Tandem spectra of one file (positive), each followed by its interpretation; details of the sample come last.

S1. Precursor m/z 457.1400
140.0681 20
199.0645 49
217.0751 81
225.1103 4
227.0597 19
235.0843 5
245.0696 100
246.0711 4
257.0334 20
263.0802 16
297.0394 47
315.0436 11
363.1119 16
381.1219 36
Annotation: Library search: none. Formula candidates: C21H26N2NaO6S+ 0.09. It comes off at 1.0 min.

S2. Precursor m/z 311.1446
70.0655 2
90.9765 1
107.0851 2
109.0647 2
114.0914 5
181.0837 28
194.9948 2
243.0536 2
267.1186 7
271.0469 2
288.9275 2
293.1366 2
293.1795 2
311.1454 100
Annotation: Best ion formula, uncertain: C14H24NaO6+. This scan alone may not settle the call. (p = 0.73). It comes off at 1.1 min.
Annotated peaks: 107.0851 = C8H11+ | 109.0647 = C7H9O+ | 181.0837 = C8H14NaO3+ | 293.1366 = C14H22NaO5+ loss of H2O | 311.1454 = C14H24NaO6+ (precursor)

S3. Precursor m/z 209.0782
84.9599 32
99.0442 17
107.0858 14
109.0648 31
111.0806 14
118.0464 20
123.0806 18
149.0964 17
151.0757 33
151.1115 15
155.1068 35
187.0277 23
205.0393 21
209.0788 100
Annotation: Ion formula C9H14NaO4+; adduct and structure open. This ion alone may not settle the call. It comes off at 1.0 min.

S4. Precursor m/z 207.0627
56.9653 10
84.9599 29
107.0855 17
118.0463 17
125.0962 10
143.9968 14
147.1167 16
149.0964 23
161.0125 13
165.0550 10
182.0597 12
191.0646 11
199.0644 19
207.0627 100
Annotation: Ion formula C9H12NaO4+; adduct and structure open. This ion alone may not settle the call. Much of the strong signal is not assigned to this ion. It comes off at 1.0 min.

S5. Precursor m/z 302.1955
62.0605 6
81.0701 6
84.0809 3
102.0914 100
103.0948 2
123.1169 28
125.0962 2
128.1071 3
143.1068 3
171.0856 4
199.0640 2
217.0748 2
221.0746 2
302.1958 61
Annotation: Tentatively CC1(C)CC(OC(=O)CCC(=O)O)CC(C)(C)N1CCO (C15H27NO5, [M+H]+). (p = 0.65). It comes off at 1.0 min.
Possible structures for C15H27NO5 [M+H]+ (probability): CC1(C)CC(OC(=O)CCC(=O)O)CC(C)(C)N1CCO: 0.65 | CC1(C)CC(O)CC(C)(C)N1CCOC(=O)CCC(=O)O: 0.05 | CCON1C(C)(C)CC(OC(=O)CCC(=O)O)CC1(C)C: 0.04 | CC(O)N1C(C)(C)CC(OC(=O)CCC(=O)O)CC1(C)C: 0.03 | other: 0.23
Annotated peaks: 62.0605 = C2H8NO+ | 81.0701 = C6H9+ | 102.0914 = C5H12NO+ | 123.1169 = C9H15+ | 302.1958 = C15H28NO5+ (precursor)

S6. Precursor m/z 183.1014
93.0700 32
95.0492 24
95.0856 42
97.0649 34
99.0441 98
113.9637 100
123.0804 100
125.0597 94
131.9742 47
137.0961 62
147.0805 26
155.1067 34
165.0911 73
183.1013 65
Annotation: C10H15O3+; most likely C10H14O3 as [M+H]+. No structure assigned. (p = 0.84). It comes off at 1.3 min.
Annotated peaks: 93.0700 = C7H9+ loss of C3H6O3 | 95.0492 = C6H7O+ loss of C4H8O2 | 95.0856 = C7H11+ loss of C3H4O3 | 97.0649 = C6H9O+ loss of C4H6O2 | 99.0441 = C5H7O2+ loss of C5H8O | 125.0597 = C7H9O2+ loss of C3H6O | 137.0961 = C9H13O+ loss of CH2O2 | 147.0805 = C10H11O+ loss of 2 H2O | 155.1067 = C9H15O2+ loss of CO | 165.0911 = C10H13O2+ loss of H2O | 183.1013 = C10H15O3+ (precursor)

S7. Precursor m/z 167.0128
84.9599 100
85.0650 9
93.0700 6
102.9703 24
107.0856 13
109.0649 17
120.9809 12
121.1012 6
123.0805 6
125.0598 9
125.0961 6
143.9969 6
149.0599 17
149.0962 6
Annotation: Likely calcium adduct ion: CaC5H7N2O2+. (p = 0.54). It comes off at 1.1 min.

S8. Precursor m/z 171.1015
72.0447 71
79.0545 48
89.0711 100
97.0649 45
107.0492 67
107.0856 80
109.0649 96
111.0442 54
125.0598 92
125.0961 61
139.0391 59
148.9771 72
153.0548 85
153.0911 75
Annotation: C9H15O3+; most likely C9H14O3 as [M+H]+. No structure assigned. (p = 0.96). It comes off at 1.1 min.
Annotated peaks: 79.0545 = C6H7+ loss of C3H8O3 | 97.0649 = C6H9O+ loss of C3H6O2 | 107.0492 = C7H7O+ loss of C2H8O2 | 107.0856 = C8H11+ loss of CH2O2 + H2O | 109.0649 = C7H9O+ loss of C2H6O2 | 111.0442 = C6H7O2+ loss of C3H8O | 125.0598 = C7H9O2+ loss of C2H6O | 153.0911 = C9H13O2+ loss of H2O

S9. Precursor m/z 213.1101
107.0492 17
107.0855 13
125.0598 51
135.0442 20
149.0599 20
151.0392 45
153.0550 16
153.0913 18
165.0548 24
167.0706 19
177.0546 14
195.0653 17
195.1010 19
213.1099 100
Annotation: Best ion formula, uncertain: C9H18NaO4+. The call may need more than this one scan. It comes off at 1.1 min.

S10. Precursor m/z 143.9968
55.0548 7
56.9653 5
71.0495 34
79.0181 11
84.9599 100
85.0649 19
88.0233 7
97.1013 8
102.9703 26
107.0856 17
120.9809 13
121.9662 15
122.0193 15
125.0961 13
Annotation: Likely calcium adduct ion: CaC3H6NO3+. (p = 0.54). It comes off at 1.1 min.

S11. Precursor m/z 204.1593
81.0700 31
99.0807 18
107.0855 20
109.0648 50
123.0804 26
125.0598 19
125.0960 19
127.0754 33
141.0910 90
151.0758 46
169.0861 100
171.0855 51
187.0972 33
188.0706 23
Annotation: C10H22NO3+; most likely C10H18O3 as [M+NH4]+. No structure assigned. (p = 0.79). It comes off at 1.0 min.
Annotated peaks: 81.0700 = C6H9+ | 99.0807 = C6H11O+ | 107.0855 = C8H11+ loss of C2H11NO3 | 109.0648 = C7H9O+ loss of C3H13NO2 | 127.0754 = C7H11O2+ loss of C3H11NO | 141.0910 = C8H13O2+ loss of C2H9NO

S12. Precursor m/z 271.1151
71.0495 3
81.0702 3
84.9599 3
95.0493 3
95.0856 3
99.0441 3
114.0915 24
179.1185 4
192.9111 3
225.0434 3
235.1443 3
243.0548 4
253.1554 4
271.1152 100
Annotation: C11H20NaO6+; most likely C11H20O6 as [M+Na]+. No structure assigned. It comes off at 1.0 min.

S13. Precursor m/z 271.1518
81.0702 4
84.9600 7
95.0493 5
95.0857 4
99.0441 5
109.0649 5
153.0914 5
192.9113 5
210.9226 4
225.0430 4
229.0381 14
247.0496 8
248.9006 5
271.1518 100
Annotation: Best ion formula, uncertain: C12H24NaO5+. It comes off at 1.3 min.

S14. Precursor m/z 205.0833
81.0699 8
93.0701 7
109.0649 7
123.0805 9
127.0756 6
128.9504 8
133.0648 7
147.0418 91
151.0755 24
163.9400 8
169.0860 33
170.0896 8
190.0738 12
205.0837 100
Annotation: Best ion formula, uncertain: C10H14NaO3+. (p = 0.78). It comes off at 1.3 min.
Annotated peaks: 81.0699 = C6H9+ | 93.0701 = C7H9+ | 109.0649 = C7H9O+ loss of C3H5NaO2 | 127.0756 = C7H11O2+ loss of C3H3NaO | 133.0648 = C9H9O+ loss of CH5NaO2 | 147.0418 = C7H8NaO2+ loss of C3H6O | 151.0755 = C9H11O2+ loss of CH3NaO | 169.0860 = C9H13O3+ loss of CHNa | 205.0837 = C10H14NaO3+ (precursor)

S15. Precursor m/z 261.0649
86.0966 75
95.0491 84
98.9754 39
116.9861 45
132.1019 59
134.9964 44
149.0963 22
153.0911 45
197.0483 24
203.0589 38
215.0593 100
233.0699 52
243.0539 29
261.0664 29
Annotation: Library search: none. Formula candidates: C8H13N4O4S+ 0.28. Precursor loses H2O to 243.0539, CO to 233.0699, CH2O2 to 215.0593, CH2O2 + H2O to 197.0483. Fragments with one fitting formula: 86.0966 C5H12N+. It comes off at 1.3 min.

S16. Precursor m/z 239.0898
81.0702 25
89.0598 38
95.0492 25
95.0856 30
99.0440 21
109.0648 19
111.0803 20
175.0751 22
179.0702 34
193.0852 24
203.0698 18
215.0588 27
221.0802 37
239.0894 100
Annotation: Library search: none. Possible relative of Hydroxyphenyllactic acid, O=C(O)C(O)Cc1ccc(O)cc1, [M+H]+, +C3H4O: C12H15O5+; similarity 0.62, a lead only. No formula scored well. Precursor loses H2O to 221.0802, 2 H2O to 203.0698, CH2O2 to 193.0852, CH2O2 + H2O to 175.0751. Fragments with one fitting formula: 95.0856 C7H11+, 89.0598 C4H9O2+, 81.0702 C6H9+. It comes off at 1.2 min.

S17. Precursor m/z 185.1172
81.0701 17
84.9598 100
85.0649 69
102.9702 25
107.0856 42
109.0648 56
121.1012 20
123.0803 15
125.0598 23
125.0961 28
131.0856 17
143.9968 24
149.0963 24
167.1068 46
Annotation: C10H17O3+; most likely C10H16O3 as [M+H]+. No structure assigned. (p = 0.85). It comes off at 1.3 min.
Annotated peaks: 81.0701 = C6H9+ | 85.0649 = C5H9O+ | 107.0856 = C8H11+ loss of C2H6O3 | 109.0648 = C7H9O+ loss of C3H8O2 | 125.0598 = C7H9O2+ loss of C3H8O | 131.0856 = C10H11+ loss of 3 H2O | 167.1068 = C10H15O2+ loss of H2O

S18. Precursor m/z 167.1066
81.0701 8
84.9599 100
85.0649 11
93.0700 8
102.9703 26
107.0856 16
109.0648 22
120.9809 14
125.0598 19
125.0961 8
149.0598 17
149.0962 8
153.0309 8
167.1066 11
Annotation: C10H15O2+; most likely C10H14O2 as [M+H]+. No structure assigned. Much of the strong signal is not assigned to this ion. It comes off at 1.0 min.

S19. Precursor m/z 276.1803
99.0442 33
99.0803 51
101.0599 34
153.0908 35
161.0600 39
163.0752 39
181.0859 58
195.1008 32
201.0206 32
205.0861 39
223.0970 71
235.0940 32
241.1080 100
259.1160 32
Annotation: C13H26NO5+; most likely C13H25NO5 as [M+H]+. No structure assigned. This scan alone may not settle the call. (p = 0.74). It comes off at 1.4 min.
Annotated peaks: 99.0442 = C5H7O2+ | 99.0803 = C6H11O+ | 101.0599 = C5H9O2+ | 163.0752 = C10H11O2+ | 181.0859 = C10H13O3+ loss of C3H13NO2 | 195.1008 = C11H15O3+ loss of C2H11NO2

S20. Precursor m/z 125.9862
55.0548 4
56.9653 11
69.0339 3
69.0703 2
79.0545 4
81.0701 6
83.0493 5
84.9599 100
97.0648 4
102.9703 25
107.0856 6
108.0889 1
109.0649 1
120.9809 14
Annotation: Likely calcium adduct ion: CaC3H4NO2+. (p = 0.65). It comes off at 1.2 min.

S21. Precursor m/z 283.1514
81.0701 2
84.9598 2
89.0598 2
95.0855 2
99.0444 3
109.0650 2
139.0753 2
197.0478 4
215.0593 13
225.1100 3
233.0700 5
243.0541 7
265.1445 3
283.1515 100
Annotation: C13H24NaO5+; most likely C13H24O5 as [M+Na]+. No structure assigned. It comes off at 1.2 min.

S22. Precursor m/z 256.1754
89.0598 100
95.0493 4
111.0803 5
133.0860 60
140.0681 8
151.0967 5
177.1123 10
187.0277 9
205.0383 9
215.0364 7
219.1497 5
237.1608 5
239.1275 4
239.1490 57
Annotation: Likely pentaethylene glycol, OCCOCCOCCOCCOCCO (C10H22O6, [M+NH4]+). Likely class: Organooxygen compounds. (p = 0.88). It comes off at 1.0 min.
Possible structures for C10H22O6 [M+NH4]+ (probability): pentaethylene glycol, OCCOCCOCCOCCOCCO: 0.88 | other: 0.12
Annotated peaks: 89.0598 = C4H9O2+ | 111.0803 = C7H11O+ | 151.0967 = C6H15O4+ | 177.1123 = C8H17O4+ loss of C2H9NO2 | 239.1490 = C10H23O6+ loss of NH3

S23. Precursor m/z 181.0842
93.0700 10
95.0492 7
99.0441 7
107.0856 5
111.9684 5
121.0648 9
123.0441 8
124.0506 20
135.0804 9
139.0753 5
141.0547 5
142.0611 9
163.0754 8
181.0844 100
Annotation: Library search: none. No formula scored well. Fragments with one fitting formula: 107.0856 C8H11+, 93.0700 C7H9+. It comes off at 1.1 min.

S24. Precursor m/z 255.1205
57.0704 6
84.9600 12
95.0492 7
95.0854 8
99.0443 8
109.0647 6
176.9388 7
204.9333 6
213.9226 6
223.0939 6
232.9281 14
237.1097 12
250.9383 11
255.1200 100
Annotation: Best ion formula, uncertain: C11H20NaO5+. (p = 0.56). It comes off at 1.2 min.
Annotated peaks: 57.0704 = C4H9+ | 95.0492 = C6H7O+ | 95.0854 = C7H11+ | 99.0443 = C5H7O2+ | 109.0647 = C7H9O+ | 223.0939 = C10H16NaO4+ loss of CH4O | 237.1097 = C11H18NaO4+ loss of H2O | 255.1200 = C11H20NaO5+ (precursor)

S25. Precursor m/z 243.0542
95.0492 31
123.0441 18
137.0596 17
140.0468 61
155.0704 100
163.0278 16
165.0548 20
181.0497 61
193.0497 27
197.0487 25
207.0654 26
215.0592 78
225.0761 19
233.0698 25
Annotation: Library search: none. Formula candidates: C10H12ClN2O3+ 0.16. Precursor loses CO to 215.0592, CH2O2 to 197.0487. It comes off at 1.2 min.

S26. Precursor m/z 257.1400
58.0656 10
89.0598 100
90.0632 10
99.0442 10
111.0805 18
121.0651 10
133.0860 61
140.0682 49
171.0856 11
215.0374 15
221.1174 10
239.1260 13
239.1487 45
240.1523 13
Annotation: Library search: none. No formula scored well. Fragments with one fitting formula: 89.0598 C4H9O2+, 58.0656 C3H8N+. It comes off at 1.0 min.

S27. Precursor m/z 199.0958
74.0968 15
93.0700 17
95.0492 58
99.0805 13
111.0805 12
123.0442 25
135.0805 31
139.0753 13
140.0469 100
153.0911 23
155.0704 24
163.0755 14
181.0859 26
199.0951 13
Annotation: Ion formula C10H15O4+; adduct and structure open. This scan alone may not settle the call. (p = 0.95). It comes off at 1.1 min.
Annotated peaks: 93.0700 = C7H9+ | 95.0492 = C6H7O+ | 99.0805 = C6H11O+ | 111.0805 = C7H11O+ loss of C3H4O3 | 123.0442 = C7H7O2+ loss of C3H8O2 | 139.0753 = C8H11O2+ loss of C2H4O2 | 140.0469 = C7H8O3+• | 153.0911 = C9H13O2+ loss of CH2O2 | 155.0704 = C8H11O3+ loss of C2H4O | 163.0755 = C10H11O2+ loss of 2 H2O | 181.0859 = C10H13O3+ loss of H2O | 199.0951 = C10H15O4+ (precursor)

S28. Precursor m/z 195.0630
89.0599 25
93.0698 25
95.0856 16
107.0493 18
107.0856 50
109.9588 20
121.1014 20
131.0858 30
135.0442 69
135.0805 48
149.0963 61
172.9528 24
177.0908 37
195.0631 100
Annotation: Best ion formula, uncertain: C8H12NaO4+. This scan alone may not settle the call. It comes off at 1.2 min.

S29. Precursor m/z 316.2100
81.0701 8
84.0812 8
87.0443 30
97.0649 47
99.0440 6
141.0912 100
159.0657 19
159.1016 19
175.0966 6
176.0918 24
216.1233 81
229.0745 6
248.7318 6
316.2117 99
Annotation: C16H30NO5+; most likely C16H29NO5 as [M+H]+. No structure assigned. (p = 0.71). It comes off at 1.2 min.
Possible structures for C16H29NO5 [M+H]+ (probability): COC(=O)CCC(=O)OCCN1C(C)(C)CC(O)CC1(C)C: 0.20 | C=C(CC(=O)OC)OOCCN1C(C)(C)CC(O)CC1(C)C: 0.11 | other: 0.69
Annotated peaks: 81.0701 = C6H9+ | 84.0812 = C5H10N+ | 87.0443 = C4H7O2+ | 97.0649 = C6H9O+ | 99.0440 = C5H7O2+ | 141.0912 = C8H13O2+ | 159.0657 = C7H11O4+ | 159.1016 = C8H15O3+ | 175.0966 = C8H15O4+ | 176.0918 = C7H14NO4+ | 216.1233 = C10H18NO4+ | 316.2117 = C16H30NO5+ (precursor)

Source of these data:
Organism or sample type: Homo sapiens
Acquired on: Q Exactive
Preparation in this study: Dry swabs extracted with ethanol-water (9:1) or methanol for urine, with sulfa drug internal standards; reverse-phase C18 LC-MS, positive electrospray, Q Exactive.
Extract: ethanol-water (9:1)
Clinical group: healthy
Method: C18 positive ESI, Q Exactive
Material: oral cavity
Data set: Amerindians UrbanizationGradient
